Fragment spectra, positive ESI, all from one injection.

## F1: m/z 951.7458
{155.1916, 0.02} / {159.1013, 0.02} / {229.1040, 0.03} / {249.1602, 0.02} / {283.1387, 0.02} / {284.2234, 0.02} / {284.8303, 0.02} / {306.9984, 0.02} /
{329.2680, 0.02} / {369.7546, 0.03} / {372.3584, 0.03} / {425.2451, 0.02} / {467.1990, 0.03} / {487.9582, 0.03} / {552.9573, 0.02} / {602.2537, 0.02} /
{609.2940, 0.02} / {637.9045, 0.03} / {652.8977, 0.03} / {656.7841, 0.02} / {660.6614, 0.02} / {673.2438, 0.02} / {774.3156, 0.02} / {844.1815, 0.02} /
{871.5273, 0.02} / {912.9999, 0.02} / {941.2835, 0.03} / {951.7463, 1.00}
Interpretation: Tentative composition C55H104N2O8P+. A better scan would help confirm this. Retention 744 s.

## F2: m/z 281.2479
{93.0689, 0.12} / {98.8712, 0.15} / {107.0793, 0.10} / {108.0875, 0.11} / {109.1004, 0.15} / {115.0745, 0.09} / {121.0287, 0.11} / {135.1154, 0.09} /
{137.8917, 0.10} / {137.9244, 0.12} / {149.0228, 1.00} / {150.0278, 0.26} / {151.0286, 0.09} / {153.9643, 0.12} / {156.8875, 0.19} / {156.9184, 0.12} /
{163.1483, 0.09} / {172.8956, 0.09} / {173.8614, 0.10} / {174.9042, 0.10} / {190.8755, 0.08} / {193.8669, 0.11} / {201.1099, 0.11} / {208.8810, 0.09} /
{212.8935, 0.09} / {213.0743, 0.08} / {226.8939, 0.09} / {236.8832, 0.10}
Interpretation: Tentative composition C18H33O2+. A better scan would help confirm this. Some main peaks are unassigned, so the spectrum may be mixed. Retention 606 s.

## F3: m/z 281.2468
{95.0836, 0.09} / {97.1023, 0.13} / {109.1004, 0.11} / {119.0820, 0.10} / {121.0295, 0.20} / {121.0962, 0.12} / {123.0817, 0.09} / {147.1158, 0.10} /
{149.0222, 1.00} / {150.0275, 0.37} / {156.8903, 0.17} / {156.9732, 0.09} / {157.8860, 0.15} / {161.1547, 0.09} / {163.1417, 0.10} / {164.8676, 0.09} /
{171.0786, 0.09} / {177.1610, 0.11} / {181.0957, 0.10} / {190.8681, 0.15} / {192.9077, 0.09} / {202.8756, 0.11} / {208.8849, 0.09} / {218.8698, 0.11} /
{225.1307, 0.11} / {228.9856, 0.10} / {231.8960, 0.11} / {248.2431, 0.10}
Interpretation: Tentative composition C18H33O2+. Some main peaks are unassigned, so the spectrum may be mixed. Retention 610 s.

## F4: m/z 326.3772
{107.0855, 0.01} / {121.1313, 0.01} / {140.9069, 0.01} / {149.0224, 0.01} / {152.0392, 0.01} / {156.8920, 0.01} / {169.1059, 0.01} / {170.8162, 0.01} /
{184.1176, 0.01} / {184.2040, 0.03} <C12H26N+ loss of C10H22> / {185.2083, 0.01} / {186.2203, 0.20} <C12H28N+ loss of C10H20> / {187.2241, 0.06} / {189.0046, 0.01} / {193.0483, 0.01} / {194.8646, 0.01} /
{217.8859, 0.01} / {226.1221, 0.01} / {226.8670, 0.01} / {228.8984, 0.01} / {245.8998, 0.01} / {258.8842, 0.01} / {282.3070, 0.01} / {296.8749, 0.01} /
{310.0498, 0.01} / {313.2853, 0.01} / {324.3347, 0.01} / {326.3771, 1.00} <C22H48N+ precursor>
Interpretation: Tentatively Didecyl-dimethylammonium, CCCCCCCCCC[N+](C)(C)CCCCCCCCCC or a related isomer (C22H48N, [M]+). Likely class: Organonitrogen compounds. Confidence 0.58. Retention 607 s.
Possible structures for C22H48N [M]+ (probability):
  Didecyl-dimethylammonium, CCCCCCCCCC[N+](C)(C)CCCCCCCCCC 58%
  none of these 42%

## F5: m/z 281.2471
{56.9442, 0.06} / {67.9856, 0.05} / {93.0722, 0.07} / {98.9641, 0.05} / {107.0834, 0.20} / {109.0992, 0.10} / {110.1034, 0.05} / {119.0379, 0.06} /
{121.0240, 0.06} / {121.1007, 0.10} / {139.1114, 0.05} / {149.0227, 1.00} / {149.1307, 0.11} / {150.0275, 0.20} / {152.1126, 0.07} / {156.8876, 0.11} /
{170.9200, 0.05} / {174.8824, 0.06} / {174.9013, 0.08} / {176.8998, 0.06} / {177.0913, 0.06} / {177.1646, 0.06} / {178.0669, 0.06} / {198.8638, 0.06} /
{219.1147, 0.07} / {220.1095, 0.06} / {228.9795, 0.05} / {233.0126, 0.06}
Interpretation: Tentative composition C18H33O2+. Some main peaks are unassigned, so the spectrum may be mixed. Retention 590 s.

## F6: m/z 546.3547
{92.8619, 0.03} / {104.1074, 0.17} <C5H14NO+> / {125.0014, 0.05} / {135.1164, 0.03} / {146.9836, 0.12} <C4H4O4P+> / {184.0726, 1.00} <C5H15NO4P+> / {185.0781, 0.09} / {190.0196, 0.03} /
{348.1195, 0.03} / {363.2956, 0.04} / {405.1783, 0.03} / {473.1917, 0.07} / {528.3430, 0.06} <C28H51NO6P+ loss of H2O> / {546.3575, 0.13} <C28H53NO7P+ precursor>
Interpretation: Likely formula C28H52NO7P ([M+H]+, ion C28H53NO7P+). Likely class: Glycerophospholipids. Confidence 0.94. Retention 525 s.

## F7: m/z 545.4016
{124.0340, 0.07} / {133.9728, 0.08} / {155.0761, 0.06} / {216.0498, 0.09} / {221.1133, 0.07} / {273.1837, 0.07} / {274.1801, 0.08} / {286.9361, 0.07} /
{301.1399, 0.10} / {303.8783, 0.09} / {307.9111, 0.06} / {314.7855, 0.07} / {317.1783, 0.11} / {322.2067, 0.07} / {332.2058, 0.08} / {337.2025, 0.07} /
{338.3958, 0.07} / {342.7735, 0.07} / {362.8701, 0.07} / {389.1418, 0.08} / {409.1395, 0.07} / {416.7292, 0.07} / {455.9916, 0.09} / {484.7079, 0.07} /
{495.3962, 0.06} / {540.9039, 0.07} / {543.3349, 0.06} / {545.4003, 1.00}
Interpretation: Tentative composition C28H58NaO8+. Another ion of the same compound would help confirm this. Retention 622 s.

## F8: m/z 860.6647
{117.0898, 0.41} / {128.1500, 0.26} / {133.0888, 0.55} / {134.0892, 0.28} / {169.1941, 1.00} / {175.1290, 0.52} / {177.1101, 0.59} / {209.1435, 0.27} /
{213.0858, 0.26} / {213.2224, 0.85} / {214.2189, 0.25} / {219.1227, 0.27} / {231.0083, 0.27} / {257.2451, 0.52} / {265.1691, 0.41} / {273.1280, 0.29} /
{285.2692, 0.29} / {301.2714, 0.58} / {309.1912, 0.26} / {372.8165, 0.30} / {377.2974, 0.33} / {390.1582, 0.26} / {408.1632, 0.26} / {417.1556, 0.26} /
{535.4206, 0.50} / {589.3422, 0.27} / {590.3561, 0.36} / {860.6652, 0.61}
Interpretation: Fragments with one fitting formula: 169.1941 C12H25+. Formula: undetermined. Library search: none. Retention 685 s.

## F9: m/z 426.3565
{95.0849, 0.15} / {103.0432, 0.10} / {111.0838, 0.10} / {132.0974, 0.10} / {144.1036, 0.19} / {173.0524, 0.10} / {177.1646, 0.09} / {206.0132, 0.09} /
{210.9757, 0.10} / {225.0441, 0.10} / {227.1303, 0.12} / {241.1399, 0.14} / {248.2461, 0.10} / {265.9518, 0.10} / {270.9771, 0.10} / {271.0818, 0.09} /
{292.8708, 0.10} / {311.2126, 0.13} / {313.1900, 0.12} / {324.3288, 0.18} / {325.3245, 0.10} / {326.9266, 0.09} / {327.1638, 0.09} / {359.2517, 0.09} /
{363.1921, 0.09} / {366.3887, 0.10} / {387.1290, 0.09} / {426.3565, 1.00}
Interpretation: Composition C25H48NO4+; not identified further. A better scan would help confirm this. Retention 565 s.

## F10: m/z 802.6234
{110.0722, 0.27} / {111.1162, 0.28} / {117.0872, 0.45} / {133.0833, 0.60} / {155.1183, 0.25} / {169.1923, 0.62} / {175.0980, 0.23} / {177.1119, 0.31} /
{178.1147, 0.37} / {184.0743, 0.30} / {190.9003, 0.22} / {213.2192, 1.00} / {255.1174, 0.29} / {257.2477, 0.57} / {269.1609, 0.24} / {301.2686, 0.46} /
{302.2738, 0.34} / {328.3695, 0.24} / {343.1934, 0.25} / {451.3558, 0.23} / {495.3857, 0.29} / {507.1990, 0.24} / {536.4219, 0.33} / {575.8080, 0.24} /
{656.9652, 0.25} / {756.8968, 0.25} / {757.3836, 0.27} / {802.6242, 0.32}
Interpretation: Tentative composition C45H89NO8P+. A better scan would help confirm this. Retention 664 s.

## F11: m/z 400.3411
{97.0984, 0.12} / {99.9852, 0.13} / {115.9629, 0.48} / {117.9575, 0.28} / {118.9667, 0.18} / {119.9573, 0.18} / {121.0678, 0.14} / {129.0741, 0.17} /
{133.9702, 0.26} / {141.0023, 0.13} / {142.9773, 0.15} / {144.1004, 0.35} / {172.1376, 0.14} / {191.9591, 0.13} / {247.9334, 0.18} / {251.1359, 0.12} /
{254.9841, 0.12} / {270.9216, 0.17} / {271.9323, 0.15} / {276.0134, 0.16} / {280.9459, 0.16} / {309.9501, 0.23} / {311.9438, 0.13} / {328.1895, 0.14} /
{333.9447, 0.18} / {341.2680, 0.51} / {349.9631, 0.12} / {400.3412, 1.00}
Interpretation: Composition C23H46NO4+; not identified further. Some main peaks are unassigned, so the spectrum may be mixed. Retention 549 s.

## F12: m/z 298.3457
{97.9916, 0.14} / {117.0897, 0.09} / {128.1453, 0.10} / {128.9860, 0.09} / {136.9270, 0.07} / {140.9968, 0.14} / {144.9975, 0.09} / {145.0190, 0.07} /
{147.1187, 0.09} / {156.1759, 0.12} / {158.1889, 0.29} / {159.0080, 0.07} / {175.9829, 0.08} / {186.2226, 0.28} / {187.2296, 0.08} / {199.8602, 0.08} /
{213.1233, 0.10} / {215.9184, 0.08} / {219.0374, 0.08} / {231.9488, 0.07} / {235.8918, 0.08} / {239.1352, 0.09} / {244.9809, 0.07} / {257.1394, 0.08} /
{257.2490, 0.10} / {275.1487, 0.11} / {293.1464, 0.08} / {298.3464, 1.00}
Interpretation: Tentative composition C20H44N+. Retention 559 s.

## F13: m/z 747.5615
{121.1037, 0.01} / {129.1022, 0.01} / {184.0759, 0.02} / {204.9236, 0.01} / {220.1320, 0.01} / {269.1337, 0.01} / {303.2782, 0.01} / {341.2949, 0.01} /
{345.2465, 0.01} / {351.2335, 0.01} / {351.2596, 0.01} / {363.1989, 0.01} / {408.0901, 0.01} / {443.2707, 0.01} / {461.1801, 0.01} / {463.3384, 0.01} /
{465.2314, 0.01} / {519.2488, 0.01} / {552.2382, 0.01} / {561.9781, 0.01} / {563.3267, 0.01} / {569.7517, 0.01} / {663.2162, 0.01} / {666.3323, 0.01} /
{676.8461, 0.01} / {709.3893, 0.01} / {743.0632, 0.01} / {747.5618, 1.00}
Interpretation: Tentative composition C40H80N2O8P+. A better scan would help confirm this. Retention 727 s.

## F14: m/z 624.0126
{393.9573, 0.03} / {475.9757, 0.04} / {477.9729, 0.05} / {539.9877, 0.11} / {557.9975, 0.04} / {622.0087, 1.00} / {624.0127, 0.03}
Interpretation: Likely inorganic or metal-containing ion. Confidence 0.80. Retention 707 s.

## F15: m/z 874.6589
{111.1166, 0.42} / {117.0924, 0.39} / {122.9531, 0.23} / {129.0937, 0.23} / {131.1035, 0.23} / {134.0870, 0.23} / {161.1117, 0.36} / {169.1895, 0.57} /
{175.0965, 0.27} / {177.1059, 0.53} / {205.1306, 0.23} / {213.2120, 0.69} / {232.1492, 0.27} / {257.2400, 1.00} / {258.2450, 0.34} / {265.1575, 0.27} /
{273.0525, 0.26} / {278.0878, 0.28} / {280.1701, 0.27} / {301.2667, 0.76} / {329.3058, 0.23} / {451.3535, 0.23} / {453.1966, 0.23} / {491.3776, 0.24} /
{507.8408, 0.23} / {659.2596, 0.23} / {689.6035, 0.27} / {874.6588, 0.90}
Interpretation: Fragments with one fitting formula: 111.1166 C8H15+. Formula: undetermined. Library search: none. Retention 709 s.

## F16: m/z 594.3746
{183.1048, 0.09} / {184.0721, 1.00} <C5H15NO4P+> / {184.1039, 0.07} / {185.0574, 0.08} / {185.0772, 0.16} / {211.0105, 0.06} / {227.1964, 0.06} / {283.0175, 0.06} /
{287.8883, 0.08} / {306.9215, 0.07} / {319.1883, 0.07} <C19H27O4+> / {325.2110, 0.07} <C15H34O5P+> / {325.9571, 0.06} / {327.1892, 0.07} <C14H32O6P+> / {339.1474, 0.07} / {343.1705, 0.07} /
{347.1857, 0.07} / {347.8045, 0.06} / {358.8677, 0.06} / {360.1869, 0.07} / {400.1909, 0.07} / {451.2292, 0.07} / {454.4905, 0.07} / {474.1452, 0.07} /
{501.8102, 0.07} / {520.8859, 0.07} / {591.4078, 0.07} / {594.3698, 0.18} <C29H57NO9P+ precursor>
Interpretation: Tentative composition C29H57NO9P+. Likely class: Glycerophospholipids. Confidence 0.87. Retention 550 s.

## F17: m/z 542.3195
{104.1065, 0.18} <C5H14NO+> / {124.9980, 0.06} / {146.9809, 0.05} <C2H5NaO4P+> / {184.0726, 1.00} / {185.0760, 0.08} / {258.1092, 0.04} / {483.2476, 0.08} <C23H41NaO7P+ loss of C3H9N> / {484.2472, 0.04} /
{526.3250, 0.05}
Interpretation: Tentative composition C26H50NNaO7P+. Likely class: Glycerophospholipids. Confidence 0.87. Retention 510 s.

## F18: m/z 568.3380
{95.0872, 0.06} / {104.1061, 0.29} <C5H14NO+> / {105.1063, 0.06} / {124.9975, 0.13} / {125.0322, 0.06} / {166.0591, 0.06} / {184.0726, 1.00} <C5H15NO4P+> / {185.0780, 0.10} /
{185.9913, 0.06} / {196.1207, 0.06} / {204.0039, 0.06} <C6H7NO5P+> / {213.1612, 0.06} <C16H21+> / {254.1626, 0.07} / {259.8603, 0.06} / {276.0463, 0.06} / {361.0323, 0.06} /
{361.2765, 0.08} / {368.8852, 0.06} / {373.0698, 0.06} / {385.2822, 0.06} <C22H42O3P+ loss of C8H9NO4> / {414.7474, 0.06} / {437.0077, 0.06} / {455.2958, 0.07} / {465.2148, 0.07} /
{507.2436, 0.13} / {521.2078, 0.07} / {553.3974, 0.06} / {568.3364, 0.28} <C30H51NO7P+ precursor>
Interpretation: Tentatively the lipid LPC 22:6 (C30H50NO7P, [M+H]+). Confidence 0.59. Retention 513 s.

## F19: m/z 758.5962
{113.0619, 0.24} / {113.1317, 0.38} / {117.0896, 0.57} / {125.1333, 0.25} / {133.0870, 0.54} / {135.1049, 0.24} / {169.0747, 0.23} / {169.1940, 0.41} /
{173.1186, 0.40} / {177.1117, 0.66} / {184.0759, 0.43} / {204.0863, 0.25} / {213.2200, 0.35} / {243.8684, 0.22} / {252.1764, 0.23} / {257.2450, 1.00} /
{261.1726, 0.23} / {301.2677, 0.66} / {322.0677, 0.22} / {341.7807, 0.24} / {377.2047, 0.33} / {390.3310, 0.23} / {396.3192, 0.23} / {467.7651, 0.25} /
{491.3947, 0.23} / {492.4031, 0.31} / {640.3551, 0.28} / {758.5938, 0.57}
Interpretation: Fragments with one fitting formula: 169.1940 C12H25+, 113.1317 C8H17+. Formula: undetermined. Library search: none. Retention 670 s.

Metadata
Source: Homo sapiens
Instrument: maXis
Material: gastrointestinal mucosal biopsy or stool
Method: aqueous extract, maXis
Project: Human dataset
